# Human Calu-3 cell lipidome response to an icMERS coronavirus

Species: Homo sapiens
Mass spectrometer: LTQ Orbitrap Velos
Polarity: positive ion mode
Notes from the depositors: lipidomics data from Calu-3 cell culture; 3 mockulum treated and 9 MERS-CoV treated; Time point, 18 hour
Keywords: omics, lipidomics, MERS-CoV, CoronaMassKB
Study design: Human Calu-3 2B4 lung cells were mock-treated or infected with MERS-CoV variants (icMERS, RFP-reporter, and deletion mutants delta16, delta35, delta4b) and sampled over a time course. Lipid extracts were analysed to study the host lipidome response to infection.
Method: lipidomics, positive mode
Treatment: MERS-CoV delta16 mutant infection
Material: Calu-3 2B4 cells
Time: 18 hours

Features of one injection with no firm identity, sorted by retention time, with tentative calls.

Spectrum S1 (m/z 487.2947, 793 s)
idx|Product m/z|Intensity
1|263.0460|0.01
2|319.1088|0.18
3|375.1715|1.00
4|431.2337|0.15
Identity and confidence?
[M+H]+ of C29H43O4P; best candidate, uncertain: CC(C)(C)c1cc2c(c(C(C)(C)C)c1)OP(=O)(O)Oc1c(cc(C(C)(C)C)cc1C(C)(C)C)C2.
Possible structures for C29H43O4P [M+H]+ (probability): CC(C)(C)c1cc2c(c(C(C)(C)C)c1)OP(=O)(O)Oc1c(cc(C(C)(C)C)cc1C(C)(C)C)C2, p=0.54 | CC(C)(C)c1ccc2c(C(C)(C)C)c1Cc1c(C(C)(C)C)ccc(c1C(C)(C)C)OP(=O)(O)O2, p=0.04 | COP1(=O)Oc2c(cc(C(C)(C)C)cc2C(C)(C)C)-c2cc(C(C)(C)C)cc(C(C)(C)C)c2O1, p=0.04 | CC(C)(C)c1cc2c(c(C(C)(C)C)c1)Cc1c(cc(C(C)(C)C)cc1C(C)(C)C)OP(=O)(O)O2, p=0.04 | other, p=0.34
Peak formulas, by exact mass: 319.1088 C17H20O4P+ | 375.1715 C21H28O4P+ | 431.2337 C25H36O4P+

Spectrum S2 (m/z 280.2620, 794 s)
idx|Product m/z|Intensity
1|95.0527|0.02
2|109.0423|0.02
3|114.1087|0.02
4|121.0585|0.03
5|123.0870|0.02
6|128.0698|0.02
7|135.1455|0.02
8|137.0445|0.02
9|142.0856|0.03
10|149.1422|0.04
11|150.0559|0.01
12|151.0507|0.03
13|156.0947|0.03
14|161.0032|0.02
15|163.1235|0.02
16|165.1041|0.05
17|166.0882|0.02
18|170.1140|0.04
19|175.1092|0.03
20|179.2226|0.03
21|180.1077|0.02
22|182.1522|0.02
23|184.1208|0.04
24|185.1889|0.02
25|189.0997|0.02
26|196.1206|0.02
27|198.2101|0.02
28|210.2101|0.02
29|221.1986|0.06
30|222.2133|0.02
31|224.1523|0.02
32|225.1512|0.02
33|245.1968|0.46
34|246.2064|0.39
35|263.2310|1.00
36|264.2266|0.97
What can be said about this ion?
Best ion formula, uncertain: C18H34NO+. Much of the strong signal is not assigned to this ion.

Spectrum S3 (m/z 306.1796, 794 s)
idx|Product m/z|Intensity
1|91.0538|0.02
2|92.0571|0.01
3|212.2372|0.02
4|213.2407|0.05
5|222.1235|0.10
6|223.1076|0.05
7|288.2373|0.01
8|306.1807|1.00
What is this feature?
Best ion formula, uncertain: C16H24N3O3+. This scan alone may not settle the call.
Peak formulas, by exact mass: 91.0538 C7H7+ | 222.1235 C11H16N3O2+ | 223.1076 C11H15N2O3+ | 306.1807 precursor

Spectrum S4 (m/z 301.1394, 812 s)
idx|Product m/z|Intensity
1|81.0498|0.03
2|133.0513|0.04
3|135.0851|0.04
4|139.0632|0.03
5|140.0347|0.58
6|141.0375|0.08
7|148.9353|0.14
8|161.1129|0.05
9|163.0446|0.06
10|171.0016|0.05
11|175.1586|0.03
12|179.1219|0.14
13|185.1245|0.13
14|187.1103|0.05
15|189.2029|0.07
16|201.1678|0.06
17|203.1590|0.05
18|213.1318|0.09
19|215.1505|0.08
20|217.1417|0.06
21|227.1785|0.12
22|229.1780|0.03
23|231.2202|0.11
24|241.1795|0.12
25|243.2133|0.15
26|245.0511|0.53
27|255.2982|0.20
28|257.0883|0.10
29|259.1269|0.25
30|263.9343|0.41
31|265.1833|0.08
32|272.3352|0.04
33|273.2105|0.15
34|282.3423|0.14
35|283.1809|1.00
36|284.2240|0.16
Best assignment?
Best ion formula, uncertain: C16H22NaO4+. This scan alone may not settle the call. Much of the strong signal is not assigned to this ion.

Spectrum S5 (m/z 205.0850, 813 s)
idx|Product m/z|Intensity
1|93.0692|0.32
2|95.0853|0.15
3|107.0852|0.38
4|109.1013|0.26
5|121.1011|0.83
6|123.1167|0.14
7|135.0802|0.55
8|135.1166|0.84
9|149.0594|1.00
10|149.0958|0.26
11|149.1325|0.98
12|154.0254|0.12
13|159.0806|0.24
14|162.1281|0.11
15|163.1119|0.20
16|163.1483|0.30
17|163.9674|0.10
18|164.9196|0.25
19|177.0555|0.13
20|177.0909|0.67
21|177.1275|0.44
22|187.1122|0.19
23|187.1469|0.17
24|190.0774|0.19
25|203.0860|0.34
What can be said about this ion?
Best ion formula, uncertain: C12H13O3+.

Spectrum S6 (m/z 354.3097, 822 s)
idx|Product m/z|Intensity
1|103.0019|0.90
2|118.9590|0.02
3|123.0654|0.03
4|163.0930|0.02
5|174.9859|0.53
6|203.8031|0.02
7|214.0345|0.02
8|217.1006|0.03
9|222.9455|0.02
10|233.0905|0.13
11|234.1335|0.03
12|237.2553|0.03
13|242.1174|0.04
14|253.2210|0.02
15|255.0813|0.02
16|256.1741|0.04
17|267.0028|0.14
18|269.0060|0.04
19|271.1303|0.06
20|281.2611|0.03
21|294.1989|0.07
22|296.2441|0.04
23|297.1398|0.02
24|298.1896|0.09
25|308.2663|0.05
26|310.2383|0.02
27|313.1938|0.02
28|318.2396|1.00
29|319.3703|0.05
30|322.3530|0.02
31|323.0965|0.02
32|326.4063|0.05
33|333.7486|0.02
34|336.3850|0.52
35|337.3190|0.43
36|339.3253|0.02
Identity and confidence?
Likely siloxane background ion. This scan alone may not settle the call.

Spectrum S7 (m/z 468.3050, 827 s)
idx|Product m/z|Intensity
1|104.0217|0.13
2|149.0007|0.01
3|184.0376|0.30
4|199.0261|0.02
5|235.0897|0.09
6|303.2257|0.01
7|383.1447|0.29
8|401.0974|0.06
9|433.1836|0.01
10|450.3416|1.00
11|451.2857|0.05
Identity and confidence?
Composition C22H47NO7P+; not identified further. This scan alone may not settle the call. Much of the strong signal is not assigned to this ion.

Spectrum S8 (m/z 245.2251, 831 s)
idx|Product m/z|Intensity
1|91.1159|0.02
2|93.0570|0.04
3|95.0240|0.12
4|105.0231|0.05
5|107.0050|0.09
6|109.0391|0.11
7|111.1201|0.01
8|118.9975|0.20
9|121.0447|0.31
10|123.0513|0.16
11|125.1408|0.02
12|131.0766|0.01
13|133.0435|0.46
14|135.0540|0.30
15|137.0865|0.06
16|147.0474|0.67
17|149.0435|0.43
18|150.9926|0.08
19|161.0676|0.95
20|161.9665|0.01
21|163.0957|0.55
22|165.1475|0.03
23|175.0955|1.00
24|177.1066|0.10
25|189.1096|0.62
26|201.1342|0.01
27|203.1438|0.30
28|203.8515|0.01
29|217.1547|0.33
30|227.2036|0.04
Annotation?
Composition C18H29+; not identified further. This scan alone may not settle the call. Much of the strong signal is not assigned to this ion.

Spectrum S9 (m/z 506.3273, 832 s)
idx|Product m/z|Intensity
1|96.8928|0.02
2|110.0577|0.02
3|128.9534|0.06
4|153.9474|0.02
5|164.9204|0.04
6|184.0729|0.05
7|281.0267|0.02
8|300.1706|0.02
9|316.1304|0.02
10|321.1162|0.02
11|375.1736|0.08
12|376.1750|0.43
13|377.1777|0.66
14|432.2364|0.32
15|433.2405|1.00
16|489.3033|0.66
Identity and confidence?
Best ion formula, uncertain: C29H47NO4P+. The selected precursor is its M+2 isotope peak.

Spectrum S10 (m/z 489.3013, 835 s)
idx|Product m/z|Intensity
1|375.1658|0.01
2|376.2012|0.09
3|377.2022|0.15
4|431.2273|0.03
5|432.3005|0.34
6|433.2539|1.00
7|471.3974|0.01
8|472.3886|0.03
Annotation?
Best ion formula, uncertain: C29H44O4P+. The selected precursor is its M+2 isotope peak.

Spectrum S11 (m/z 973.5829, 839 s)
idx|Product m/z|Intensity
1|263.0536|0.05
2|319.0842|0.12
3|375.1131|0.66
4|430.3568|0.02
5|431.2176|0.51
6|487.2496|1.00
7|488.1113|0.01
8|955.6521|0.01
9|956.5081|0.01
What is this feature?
Best ion formula, uncertain: C58H87O8P2+. This scan alone may not settle the call.
Possible structures for C29H43O4P [2M+H]+ (probability): CC(C)(C)c1cc2c(c(C(C)(C)C)c1)OP(=O)(O)Oc1c(cc(C(C)(C)C)cc1C(C)(C)C)C2, p=0.30 | other, p=0.70
Peak formulas, by exact mass: 319.0842 C13H21O5P2+ | 487.2496 C31H35O5+

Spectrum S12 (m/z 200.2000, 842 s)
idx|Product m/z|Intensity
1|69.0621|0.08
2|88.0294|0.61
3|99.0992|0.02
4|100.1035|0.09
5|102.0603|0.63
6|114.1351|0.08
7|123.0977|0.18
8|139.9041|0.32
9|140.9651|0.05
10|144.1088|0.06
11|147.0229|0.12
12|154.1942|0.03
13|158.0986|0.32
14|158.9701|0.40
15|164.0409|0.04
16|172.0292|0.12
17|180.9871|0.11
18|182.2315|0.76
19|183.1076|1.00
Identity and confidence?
Best ion formula, uncertain: C12H26NO+. Much of the strong signal is not assigned to this ion.

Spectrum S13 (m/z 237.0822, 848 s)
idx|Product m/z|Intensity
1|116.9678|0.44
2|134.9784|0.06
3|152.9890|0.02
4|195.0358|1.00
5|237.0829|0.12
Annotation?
Likely calcium adduct ion: CaC8H21O3S+.

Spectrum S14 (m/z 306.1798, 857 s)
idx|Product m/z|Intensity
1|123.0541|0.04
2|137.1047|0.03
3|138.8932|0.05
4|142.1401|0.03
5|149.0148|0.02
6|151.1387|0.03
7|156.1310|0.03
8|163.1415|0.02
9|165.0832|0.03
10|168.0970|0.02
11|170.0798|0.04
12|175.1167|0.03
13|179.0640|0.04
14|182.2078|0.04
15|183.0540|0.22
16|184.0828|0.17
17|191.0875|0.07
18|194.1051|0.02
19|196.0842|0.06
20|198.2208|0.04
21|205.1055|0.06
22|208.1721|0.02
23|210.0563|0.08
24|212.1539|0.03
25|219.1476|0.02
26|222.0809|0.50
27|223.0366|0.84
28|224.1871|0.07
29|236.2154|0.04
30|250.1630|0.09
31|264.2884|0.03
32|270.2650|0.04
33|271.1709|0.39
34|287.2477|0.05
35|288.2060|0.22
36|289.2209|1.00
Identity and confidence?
Best ion formula, uncertain: C16H24N3O3+. This scan alone may not settle the call. Much of the strong signal is not assigned to this ion.

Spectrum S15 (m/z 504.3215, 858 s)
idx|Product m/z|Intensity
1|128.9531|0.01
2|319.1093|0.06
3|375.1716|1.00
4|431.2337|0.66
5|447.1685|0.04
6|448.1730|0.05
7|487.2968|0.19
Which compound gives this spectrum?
Best ion formula, uncertain: C29H47NO4P+.
Possible structures for C29H43O4P [M+NH4]+ (probability): CC(C)(C)c1cc2c(c(C(C)(C)C)c1)OP(=O)(O)Oc1c(cc(C(C)(C)C)cc1C(C)(C)C)C2, p=0.47 | other, p=0.53
Peak formulas, by exact mass: 319.1093 C17H20O4P+ | 375.1716 C21H28O4P+ | 431.2337 C25H36O4P+ | 487.2968 C29H44O4P+

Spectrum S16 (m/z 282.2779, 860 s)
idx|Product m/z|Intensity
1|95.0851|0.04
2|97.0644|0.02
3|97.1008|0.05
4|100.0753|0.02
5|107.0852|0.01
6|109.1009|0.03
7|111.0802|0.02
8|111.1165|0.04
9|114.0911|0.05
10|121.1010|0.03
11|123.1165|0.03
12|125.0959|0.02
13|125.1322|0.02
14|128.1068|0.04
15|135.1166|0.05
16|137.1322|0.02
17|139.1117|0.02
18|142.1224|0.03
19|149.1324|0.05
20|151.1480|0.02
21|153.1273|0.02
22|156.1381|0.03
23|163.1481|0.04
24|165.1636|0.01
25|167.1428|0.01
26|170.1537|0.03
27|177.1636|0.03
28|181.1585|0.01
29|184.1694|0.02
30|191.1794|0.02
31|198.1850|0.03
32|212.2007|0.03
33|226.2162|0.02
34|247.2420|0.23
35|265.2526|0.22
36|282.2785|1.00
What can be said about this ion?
Tentatively the lipid FA 18:1 amide (C18H35NO, [M+H]+).
Peak formulas, by exact mass: 95.0851 C7H11+ | 97.0644 C6H9O+ | 97.1008 C7H13+ | 100.0753 C5H10NO+ | 107.0852 C8H11+ | 109.1009 C8H13+ | 111.0802 C7H11O+ | 111.1165 C8H15+ | 114.0911 C6H12NO+ | 121.1010 C9H13+ | 123.1165 C9H15+ | 125.0959 C8H13O+ | 125.1322 C9H17+ | 128.1068 C7H14NO+ | 135.1166 C10H15+ | 137.1322 C10H17+ | 139.1117 C9H15O+ | 142.1224 C8H16NO+ | 149.1324 C11H17+ | 151.1480 C11H19+ | 153.1273 C10H17O+ | 156.1381 C9H18NO+ | 165.1636 C12H21+ | 167.1428 C11H19O+ | 170.1537 C10H20NO+ | 181.1585 C12H21O+ | 184.1694 C11H22NO+ | 198.1850 C12H24NO+ | 212.2007 C13H26NO+ | 226.2162 C14H28NO+ | 247.2420 C18H31+ | 265.2526 C18H33O+ | 282.2785 precursor
